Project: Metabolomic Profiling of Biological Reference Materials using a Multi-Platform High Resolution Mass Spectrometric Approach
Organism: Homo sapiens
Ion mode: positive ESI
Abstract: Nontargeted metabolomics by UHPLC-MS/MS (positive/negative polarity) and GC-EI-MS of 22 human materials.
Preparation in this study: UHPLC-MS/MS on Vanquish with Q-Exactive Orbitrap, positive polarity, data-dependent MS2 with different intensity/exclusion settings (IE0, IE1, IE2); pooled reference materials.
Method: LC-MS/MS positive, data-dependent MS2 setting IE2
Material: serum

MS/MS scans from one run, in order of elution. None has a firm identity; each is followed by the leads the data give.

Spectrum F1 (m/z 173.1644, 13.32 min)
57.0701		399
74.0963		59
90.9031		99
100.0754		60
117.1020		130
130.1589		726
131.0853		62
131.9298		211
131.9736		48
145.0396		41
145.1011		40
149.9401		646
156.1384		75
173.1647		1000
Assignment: Ion C9H21N2O+, likely [M+H]+ of C9H20N2O; structure open. A better scan would help confirm this. (p = 0.93).
Structure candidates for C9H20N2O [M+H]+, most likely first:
1,1-dibutylurea, CCCCN(CCCC)C(N)=O (0.18)
not listed (0.82)
Annotated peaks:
57.0701 C4H9+
74.0963 C4H12N+
100.0754 C5H10NO+
117.1020 C5H13N2O+
130.1589 C8H20N+
156.1384 C9H18NO+
173.1647 precursor

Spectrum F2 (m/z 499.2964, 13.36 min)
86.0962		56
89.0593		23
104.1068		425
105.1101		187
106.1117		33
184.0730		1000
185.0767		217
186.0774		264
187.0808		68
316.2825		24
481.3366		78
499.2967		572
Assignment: Low-mass fragments fit 104.1068 C5H14NO+, 86.0962 C5H12N+. Often a marker: 104.1068 (choline); isomers are possible.

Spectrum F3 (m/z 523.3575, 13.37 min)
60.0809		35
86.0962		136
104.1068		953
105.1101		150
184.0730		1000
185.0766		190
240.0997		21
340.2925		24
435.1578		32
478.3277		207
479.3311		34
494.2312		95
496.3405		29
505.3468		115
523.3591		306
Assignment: The ion is C26H53NO7P+. Likely class: Glycerophospholipids. What was isolated is the M+1 isotope of that ion. (p = 0.98)

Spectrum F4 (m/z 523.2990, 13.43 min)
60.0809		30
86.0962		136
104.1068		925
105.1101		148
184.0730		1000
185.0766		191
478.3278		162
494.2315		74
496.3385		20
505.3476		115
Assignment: Low-mass fragments fit 104.1068 C5H14NO+, 86.0962 C5H12N+. Often a marker: 104.1068 (choline); isomers are possible.

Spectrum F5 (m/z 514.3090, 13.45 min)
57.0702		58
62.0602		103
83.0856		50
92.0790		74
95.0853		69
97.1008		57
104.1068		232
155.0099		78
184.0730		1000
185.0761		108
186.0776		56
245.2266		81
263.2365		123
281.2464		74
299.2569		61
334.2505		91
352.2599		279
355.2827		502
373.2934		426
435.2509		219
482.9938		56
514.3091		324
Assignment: Low-mass fragments fit 104.1068 C5H14NO+, 97.1008 C7H13+, 95.0853 C7H11+, 83.0856 C6H11+, 62.0602 C2H8NO+, 57.0702 C4H9+. Often a marker: 104.1068 (choline); isomers are possible.

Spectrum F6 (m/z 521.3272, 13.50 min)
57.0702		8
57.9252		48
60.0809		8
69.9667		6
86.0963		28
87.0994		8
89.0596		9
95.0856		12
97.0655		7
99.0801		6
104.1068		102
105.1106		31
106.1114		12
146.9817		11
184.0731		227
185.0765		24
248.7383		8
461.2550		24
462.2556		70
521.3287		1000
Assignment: Precursor loses C3H9N to 462.2556. Low-mass fragments fit 104.1068 C5H14NO+, 95.0856 C7H11+, 86.0963 C5H12N+. Often a marker: 104.1068 (choline); isomers are possible.

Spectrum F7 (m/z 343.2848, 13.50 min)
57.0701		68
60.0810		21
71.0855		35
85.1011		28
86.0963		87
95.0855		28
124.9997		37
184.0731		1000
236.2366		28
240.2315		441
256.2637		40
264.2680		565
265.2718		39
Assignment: Low-mass fragments fit 86.0963 C5H12N+, 57.0701 C4H9+.

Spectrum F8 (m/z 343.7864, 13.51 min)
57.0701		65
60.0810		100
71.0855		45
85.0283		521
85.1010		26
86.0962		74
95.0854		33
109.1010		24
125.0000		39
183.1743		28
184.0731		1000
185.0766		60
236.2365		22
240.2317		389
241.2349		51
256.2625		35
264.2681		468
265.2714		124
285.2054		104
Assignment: Low-mass fragments fit 86.0962 C5H12N+, 85.0283 C4H5O2+, 60.0810 C3H10N+, 57.0701 C4H9+. Often a marker: 85.0283 (the acylcarnitine marker); isomers are possible.

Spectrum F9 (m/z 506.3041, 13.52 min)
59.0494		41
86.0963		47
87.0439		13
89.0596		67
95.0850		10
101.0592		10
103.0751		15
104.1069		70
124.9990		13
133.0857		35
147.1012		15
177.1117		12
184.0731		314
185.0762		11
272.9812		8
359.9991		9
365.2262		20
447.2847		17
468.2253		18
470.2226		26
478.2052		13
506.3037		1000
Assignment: Low-mass fragments fit 133.0857 C6H13O3+, 104.1069 C5H14NO+, 89.0596 C4H9O2+, 86.0963 C5H12N+, 59.0494 C3H7O+. Often a marker: 104.1069 (choline), 89.0596 (polyethylene glycol unit); isomers are possible.

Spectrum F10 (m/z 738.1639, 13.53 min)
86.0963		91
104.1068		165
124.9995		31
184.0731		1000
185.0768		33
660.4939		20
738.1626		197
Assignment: Low-mass fragments fit 104.1068 C5H14NO+, 86.0963 C5H12N+. Often a marker: 104.1068 (choline); isomers are possible.

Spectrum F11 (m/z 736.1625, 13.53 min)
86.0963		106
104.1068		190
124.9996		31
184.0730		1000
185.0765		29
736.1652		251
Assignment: Low-mass fragments fit 104.1068 C5H14NO+, 86.0963 C5H12N+. Often a marker: 104.1068 (choline); isomers are possible.

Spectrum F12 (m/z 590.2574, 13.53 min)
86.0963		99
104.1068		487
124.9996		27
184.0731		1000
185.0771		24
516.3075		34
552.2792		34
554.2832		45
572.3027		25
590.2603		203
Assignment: Low-mass fragments fit 104.1068 C5H14NO+, 86.0963 C5H12N+. Often a marker: 104.1068 (choline); isomers are possible.

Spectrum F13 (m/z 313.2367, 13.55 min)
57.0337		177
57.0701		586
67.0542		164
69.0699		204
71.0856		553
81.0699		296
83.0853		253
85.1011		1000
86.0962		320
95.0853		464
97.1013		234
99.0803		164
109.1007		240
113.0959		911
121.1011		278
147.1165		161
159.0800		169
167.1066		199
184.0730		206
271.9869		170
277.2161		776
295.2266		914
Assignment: Precursor loses H2O to 295.2266, 2 H2O to 277.2161. Low-mass fragments fit 121.1011 C9H13+, 113.0959 C7H13O+, 109.1007 C8H13+, 99.0803 C6H11O+, 97.1013 C7H13+, 95.0853 C7H11+, 86.0962 C5H12N+, 85.1011 C6H13+, 83.0853 C6H11+, 81.0699 C6H9+, 71.0856 C5H11+, 69.0699 C5H9+, 67.0542 C5H7+, 57.0701 C4H9+, 57.0337 C3H5O+.

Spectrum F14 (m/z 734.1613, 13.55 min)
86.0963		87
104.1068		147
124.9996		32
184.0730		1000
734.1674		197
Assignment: Low-mass fragments fit 104.1068 C5H14NO+, 86.0963 C5H12N+.

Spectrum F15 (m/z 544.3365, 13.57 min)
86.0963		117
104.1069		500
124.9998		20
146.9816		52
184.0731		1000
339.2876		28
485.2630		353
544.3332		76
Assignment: Probably LPC 20:4, C28H50NO7P, as [M+H]+. (p = 0.90).
Annotated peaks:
86.0963 C5H12N+
104.1069 C5H14NO+
184.0731 C5H15NO4P+
544.3332 precursor
